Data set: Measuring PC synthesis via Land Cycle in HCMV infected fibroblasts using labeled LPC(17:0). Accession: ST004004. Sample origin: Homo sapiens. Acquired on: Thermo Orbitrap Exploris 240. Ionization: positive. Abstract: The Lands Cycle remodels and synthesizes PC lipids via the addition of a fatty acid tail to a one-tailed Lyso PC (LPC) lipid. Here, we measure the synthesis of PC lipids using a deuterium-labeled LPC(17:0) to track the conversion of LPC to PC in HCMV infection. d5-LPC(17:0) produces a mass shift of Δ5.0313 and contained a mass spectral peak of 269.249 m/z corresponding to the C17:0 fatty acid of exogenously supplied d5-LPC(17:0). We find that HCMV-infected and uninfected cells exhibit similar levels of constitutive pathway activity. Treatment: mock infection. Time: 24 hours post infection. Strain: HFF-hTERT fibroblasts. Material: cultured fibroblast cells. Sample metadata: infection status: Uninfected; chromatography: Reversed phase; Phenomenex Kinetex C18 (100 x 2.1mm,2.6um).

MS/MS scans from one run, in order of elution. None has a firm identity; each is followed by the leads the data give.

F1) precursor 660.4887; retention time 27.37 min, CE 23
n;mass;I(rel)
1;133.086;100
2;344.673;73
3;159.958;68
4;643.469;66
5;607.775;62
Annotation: Ion formula probably C32H70NO12+. A better scan would help confirm this. Some main peaks are unassigned, so the spectrum may be mixed.

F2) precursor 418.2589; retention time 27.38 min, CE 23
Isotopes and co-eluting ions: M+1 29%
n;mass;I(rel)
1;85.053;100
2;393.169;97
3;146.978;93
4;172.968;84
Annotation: Ion formula probably C24H36NO5+. A better scan would help confirm this. Some main peaks are unassigned, so the spectrum may be mixed.

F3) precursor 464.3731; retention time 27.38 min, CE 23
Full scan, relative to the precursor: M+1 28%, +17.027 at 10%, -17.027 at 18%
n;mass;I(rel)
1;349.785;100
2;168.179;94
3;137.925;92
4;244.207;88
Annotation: Ion formula probably C28H50NO4+. Some main peaks are unassigned, so the spectrum may be mixed.

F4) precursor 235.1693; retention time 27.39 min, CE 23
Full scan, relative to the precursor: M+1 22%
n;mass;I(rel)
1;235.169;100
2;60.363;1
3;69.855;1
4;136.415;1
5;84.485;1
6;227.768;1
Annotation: Ion formula probably C15H23O2+. A better scan would help confirm this.

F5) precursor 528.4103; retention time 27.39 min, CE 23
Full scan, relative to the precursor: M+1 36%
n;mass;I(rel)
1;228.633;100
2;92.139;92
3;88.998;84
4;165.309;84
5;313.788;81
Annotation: Composition C26H58NO9+; not identified further. A better scan would help confirm this. Some main peaks are unassigned, so the spectrum may be mixed.

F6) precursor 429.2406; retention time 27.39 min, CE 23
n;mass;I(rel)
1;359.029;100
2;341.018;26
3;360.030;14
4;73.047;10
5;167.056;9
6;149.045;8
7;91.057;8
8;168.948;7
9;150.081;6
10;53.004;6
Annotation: Reads as siloxane background ion. The spectrum may be mixed.

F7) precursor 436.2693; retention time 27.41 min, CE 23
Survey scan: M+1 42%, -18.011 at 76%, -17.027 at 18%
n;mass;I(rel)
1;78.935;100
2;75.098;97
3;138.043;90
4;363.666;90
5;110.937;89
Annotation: Ion formula probably C24H38NO6+. A better scan would help confirm this. Some main peaks are unassigned, so the spectrum may be mixed.

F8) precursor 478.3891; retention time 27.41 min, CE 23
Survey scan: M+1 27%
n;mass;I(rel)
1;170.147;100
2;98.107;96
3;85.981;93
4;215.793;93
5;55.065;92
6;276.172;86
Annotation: Ion formula probably C29H52NO4+. A better scan would help confirm this. Some main peaks are unassigned, so the spectrum may be mixed.

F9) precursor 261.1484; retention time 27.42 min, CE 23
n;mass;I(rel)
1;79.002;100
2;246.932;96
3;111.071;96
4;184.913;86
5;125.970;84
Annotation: Ion formula probably C16H21O3+. Another ion of the same compound would help confirm this.

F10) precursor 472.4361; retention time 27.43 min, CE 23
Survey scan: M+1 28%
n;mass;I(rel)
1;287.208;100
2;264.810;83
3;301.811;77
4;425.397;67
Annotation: Ion formula probably C28H58NO4+.

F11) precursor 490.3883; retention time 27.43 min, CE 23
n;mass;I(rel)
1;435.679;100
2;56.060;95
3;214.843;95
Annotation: Ion formula probably C30H52NO4+. A better scan would help confirm this. The spectrum may be mixed.

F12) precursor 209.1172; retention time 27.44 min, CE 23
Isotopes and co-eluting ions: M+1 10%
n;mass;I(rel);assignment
1;209.117;100;C12H17O3+ (precursor)
2;135.080;80;C9H11O+
3;149.023;13;
4;202.066;2;
5;105.930;2;
Annotation: Likely formula C12H16O3 ([M+H]+, ion C12H17O3+).

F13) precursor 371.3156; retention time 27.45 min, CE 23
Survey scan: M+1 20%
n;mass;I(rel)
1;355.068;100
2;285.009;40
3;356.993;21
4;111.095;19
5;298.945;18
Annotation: Reads as siloxane background ion. A better scan would help confirm this.

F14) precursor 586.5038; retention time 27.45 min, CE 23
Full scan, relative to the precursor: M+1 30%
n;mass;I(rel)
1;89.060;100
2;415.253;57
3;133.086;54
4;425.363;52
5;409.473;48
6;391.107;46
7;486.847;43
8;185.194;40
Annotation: Ion formula probably C34H68NO6+.

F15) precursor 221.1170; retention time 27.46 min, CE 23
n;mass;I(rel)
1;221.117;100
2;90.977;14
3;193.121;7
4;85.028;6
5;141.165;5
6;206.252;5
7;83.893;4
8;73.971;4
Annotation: Ion formula probably C13H17O3+. Possibly formed in the source.

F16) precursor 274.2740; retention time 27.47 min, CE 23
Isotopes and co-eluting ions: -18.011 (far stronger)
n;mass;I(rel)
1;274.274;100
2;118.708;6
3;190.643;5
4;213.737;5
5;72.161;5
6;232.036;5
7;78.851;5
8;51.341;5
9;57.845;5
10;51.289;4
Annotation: Ion formula probably C16H36NO2+. A better scan would help confirm this.

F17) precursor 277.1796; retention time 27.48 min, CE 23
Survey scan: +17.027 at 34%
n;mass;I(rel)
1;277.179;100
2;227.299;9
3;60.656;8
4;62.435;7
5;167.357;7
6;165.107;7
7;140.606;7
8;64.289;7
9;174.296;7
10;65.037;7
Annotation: Ion formula probably C17H25O3+. A better scan would help confirm this.

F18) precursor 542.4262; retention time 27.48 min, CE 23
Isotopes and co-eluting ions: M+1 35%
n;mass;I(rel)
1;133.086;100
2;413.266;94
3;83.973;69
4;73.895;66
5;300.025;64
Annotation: Composition C27H60NO9+; not identified further. A better scan would help confirm this. Some main peaks are unassigned, so the spectrum may be mixed.

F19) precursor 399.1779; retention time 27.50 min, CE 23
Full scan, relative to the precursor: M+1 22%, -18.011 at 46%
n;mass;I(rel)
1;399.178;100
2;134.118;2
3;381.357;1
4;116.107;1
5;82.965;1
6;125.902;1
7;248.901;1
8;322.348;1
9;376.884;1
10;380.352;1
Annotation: Ion formula probably C21H28NaO6+. Another ion of the same compound would help confirm this.

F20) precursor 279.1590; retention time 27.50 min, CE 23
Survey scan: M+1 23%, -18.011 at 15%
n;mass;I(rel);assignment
1;149.023;100;C8H5O3+
2;167.034;18;C8H7O4+
3;202.066;4;
4;71.086;4;
5;139.824;3;
6;171.119;3;
7;242.746;2;
8;193.165;2;
9;57.070;2;
Annotation: Tentatively MEHP, CCCCC(CC)COC(=O)c1ccccc1C(=O)O or a related isomer (C16H22O4, [M+H]+). Likely class: Benzene and substituted derivatives.
Structure candidates for C16H22O4 [M+H]+, most likely first: MEHP, CCCCC(CC)COC(=O)c1ccccc1C(=O)O 33%; Octyl hydrogen phthalate, CCCCCCCCOC(=O)c1ccccc1C(=O)O 4%; other 63%

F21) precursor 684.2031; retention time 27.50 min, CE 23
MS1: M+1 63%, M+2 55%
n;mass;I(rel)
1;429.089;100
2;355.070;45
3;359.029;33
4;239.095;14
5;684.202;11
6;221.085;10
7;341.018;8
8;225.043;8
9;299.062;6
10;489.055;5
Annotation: Reads as siloxane background ion.

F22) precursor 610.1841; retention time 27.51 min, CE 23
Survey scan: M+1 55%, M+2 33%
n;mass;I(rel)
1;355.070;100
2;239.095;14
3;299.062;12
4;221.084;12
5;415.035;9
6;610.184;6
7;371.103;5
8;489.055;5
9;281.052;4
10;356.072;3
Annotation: Reads as siloxane background ion.

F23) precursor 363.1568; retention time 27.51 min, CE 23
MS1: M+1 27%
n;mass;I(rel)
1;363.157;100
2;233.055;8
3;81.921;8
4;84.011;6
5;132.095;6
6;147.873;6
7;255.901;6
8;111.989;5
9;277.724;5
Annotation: Ion formula probably C21H24NaO4+. Another ion of the same compound would help confirm this.

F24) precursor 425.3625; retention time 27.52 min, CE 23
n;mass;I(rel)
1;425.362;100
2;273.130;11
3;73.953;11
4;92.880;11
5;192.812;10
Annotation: Ion formula probably C26H49O4+. The spectrum may be mixed.

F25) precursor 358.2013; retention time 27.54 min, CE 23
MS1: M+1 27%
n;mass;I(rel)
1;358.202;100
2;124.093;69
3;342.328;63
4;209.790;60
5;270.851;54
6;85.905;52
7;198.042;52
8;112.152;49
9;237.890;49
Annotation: Composition C21H28NO4+; not identified further. A better scan would help confirm this.

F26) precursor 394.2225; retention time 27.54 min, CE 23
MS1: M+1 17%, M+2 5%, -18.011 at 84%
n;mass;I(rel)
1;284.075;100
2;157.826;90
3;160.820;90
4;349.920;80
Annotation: Ion formula probably C21H32NO6+. A better scan would help confirm this.

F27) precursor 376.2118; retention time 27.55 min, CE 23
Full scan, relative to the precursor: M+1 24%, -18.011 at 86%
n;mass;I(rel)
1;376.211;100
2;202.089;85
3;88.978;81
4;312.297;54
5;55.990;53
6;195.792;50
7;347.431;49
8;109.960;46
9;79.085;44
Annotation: Ion formula probably C21H30NO5+. A better scan would help confirm this. Some main peaks are unassigned, so the spectrum may be mixed.

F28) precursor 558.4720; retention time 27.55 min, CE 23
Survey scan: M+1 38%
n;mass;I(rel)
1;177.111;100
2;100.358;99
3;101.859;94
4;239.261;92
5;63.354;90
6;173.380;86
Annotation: Ion formula probably C32H64NO6+. A better scan would help confirm this. Some main peaks are unassigned, so the spectrum may be mixed.

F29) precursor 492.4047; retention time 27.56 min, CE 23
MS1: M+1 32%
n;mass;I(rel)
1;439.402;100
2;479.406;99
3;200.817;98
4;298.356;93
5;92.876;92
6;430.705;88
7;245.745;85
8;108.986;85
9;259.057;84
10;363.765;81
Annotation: Ion formula probably C30H54NO4+. A better scan would help confirm this. Some main peaks are unassigned, so the spectrum may be mixed.

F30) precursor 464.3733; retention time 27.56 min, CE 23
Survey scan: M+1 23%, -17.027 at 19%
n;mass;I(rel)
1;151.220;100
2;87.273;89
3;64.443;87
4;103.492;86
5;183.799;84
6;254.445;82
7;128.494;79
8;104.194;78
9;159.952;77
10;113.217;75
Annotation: Ion formula probably C28H50NO4+. Some main peaks are unassigned, so the spectrum may be mixed.

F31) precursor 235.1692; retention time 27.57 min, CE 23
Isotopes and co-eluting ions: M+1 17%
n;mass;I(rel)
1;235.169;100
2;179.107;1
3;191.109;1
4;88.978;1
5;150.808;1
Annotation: Ion formula probably C15H23O2+.

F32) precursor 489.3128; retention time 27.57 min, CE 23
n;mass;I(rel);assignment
1;433.250;100;C25H38O4P+
2;377.187;82;C21H30O4P+
3;489.311;28;C29H46O4P+ (precursor)
4;260.893;5;
5;310.879;4;
6;468.017;4;
7;121.165;4;
8;57.903;4;
Annotation: Ion formula probably C29H46O4P+. A better scan would help confirm this. The spectrum may be mixed.

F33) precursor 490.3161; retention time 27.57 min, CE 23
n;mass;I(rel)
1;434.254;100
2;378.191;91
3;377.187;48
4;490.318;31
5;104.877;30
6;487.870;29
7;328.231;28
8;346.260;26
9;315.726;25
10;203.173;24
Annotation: Ion formula probably C29H46O4P+. What was isolated is the M+1 isotope of that ion. The spectrum may be mixed.

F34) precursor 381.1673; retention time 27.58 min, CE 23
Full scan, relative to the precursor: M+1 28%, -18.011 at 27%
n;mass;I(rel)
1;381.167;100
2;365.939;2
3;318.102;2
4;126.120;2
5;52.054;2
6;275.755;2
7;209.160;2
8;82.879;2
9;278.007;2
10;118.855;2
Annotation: Ion formula probably C21H26NaO5+. Another ion of the same compound would help confirm this.
